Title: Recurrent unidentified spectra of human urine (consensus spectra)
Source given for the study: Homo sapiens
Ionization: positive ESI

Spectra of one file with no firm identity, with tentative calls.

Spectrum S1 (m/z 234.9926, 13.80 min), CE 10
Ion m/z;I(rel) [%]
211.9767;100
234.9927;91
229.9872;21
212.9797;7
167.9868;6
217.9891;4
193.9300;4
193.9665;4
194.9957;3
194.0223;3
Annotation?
Likely inorganic or metal-containing ion. Confidence 0.80.

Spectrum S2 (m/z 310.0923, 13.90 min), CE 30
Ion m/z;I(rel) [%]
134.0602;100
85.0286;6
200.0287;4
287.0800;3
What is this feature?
C14H16NO7+; most likely C14H15NO7 as [M+H]+. No structure assigned. This scan alone may not settle the call. Confidence 0.86.
Possible structures for C14H15NO7 [M+H]+ (probability): 0.25 O=C(Oc1c[nH]c2ccccc12)C1OC(O)(CO)C(O)C1O; 0.13 Indoxyl-beta-glucuronide, O=C(O)C1OC(Oc2c[nH]c3ccccc23)C(O)C(O)C1O; 0.62 something else

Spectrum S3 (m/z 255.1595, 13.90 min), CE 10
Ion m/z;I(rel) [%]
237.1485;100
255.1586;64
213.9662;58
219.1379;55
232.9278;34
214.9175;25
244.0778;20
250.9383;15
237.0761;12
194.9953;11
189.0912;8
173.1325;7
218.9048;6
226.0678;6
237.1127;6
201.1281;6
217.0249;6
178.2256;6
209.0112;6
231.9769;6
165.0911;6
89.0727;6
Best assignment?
C14H23O4+; most likely C14H22O4 as [M+H]+. No structure assigned.

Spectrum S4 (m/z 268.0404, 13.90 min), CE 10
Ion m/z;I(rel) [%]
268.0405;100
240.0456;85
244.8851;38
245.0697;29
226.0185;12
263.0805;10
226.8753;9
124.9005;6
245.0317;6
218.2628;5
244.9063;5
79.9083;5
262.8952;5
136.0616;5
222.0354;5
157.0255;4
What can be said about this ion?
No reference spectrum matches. No confident formula. Losses from the precursor: CO to 240.0456.

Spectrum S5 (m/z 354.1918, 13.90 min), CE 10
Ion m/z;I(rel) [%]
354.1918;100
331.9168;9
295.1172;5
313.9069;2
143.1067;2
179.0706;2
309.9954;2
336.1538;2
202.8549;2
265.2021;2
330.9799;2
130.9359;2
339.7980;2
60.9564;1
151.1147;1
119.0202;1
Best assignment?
Ion formula C18H28NO6+; adduct and structure open. This scan alone may not settle the call.

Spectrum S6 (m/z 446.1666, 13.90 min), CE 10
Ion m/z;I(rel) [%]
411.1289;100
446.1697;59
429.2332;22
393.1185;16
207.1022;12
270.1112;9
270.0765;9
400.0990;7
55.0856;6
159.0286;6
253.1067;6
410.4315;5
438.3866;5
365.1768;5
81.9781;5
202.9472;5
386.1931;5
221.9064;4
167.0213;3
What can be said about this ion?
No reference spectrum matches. Ranked ion formulas (unconfirmed): C16H30N3NaO8P+ 0.31. Losses from the precursor: H2O + NH3 to 411.1289.

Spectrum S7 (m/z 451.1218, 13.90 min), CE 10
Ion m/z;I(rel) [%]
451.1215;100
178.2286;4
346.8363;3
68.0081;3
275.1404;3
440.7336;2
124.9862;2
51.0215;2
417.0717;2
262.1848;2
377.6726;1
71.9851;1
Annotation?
Ion formula C19H24NaO11+; adduct and structure open. Another ion of the same compound would help confirm this.

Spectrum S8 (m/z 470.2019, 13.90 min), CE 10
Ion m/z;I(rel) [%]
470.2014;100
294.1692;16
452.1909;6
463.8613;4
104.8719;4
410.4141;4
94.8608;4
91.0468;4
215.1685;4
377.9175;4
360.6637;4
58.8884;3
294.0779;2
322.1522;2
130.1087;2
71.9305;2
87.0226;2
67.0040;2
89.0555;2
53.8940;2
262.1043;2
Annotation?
Ion formula C22H32NO10+; adduct and structure open. This scan alone may not settle the call.

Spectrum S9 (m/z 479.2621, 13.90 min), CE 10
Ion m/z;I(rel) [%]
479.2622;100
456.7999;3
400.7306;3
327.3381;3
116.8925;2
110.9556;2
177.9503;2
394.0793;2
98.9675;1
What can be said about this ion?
Tentative composition C22H35N6O6+. Another ion of the same compound would help confirm this.

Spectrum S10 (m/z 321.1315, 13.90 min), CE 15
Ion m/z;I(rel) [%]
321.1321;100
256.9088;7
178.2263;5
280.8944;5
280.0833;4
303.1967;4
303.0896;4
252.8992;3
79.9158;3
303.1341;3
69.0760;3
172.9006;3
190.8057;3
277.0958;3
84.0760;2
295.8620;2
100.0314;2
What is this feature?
Ion formula C12H26KO7+; adduct and structure open. Another ion of the same compound would help confirm this.

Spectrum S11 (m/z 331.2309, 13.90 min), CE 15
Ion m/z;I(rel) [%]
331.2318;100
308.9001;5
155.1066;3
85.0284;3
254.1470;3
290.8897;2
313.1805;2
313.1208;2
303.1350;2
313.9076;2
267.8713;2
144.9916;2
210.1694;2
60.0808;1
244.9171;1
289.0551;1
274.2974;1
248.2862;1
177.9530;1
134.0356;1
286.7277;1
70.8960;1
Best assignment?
Ion formula C17H32NO5+; adduct and structure open. The selected precursor is its M+1 isotope peak.

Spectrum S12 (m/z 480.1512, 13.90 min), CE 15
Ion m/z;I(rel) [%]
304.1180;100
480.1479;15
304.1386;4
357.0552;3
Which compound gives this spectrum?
Tentative composition C22H26NO11+. This scan alone may not settle the call. Confidence 0.75.

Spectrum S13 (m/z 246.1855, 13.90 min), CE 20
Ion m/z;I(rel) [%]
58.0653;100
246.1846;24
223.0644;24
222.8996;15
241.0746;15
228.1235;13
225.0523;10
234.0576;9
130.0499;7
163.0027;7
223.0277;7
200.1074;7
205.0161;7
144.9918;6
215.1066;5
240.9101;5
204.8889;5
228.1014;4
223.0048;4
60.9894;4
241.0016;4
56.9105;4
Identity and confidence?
C16H24NO+; most likely C16H23NO as [M+H]+. No structure assigned. Confidence 0.81.

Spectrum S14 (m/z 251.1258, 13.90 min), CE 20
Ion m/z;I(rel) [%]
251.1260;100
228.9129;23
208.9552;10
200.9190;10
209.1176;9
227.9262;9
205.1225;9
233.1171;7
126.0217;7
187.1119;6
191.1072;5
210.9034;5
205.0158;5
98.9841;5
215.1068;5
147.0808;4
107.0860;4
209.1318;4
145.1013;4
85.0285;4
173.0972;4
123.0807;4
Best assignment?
Tentative composition C12H20NaO4+. This spectrum alone may not be enough to confirm it.

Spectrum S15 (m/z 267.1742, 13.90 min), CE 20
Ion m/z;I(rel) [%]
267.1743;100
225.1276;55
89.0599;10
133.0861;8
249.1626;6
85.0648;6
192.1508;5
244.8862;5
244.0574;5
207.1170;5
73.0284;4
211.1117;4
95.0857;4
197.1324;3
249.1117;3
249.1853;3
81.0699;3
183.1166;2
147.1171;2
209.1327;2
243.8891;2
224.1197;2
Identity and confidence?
Tentative composition C19H23O+. Confidence 0.71.
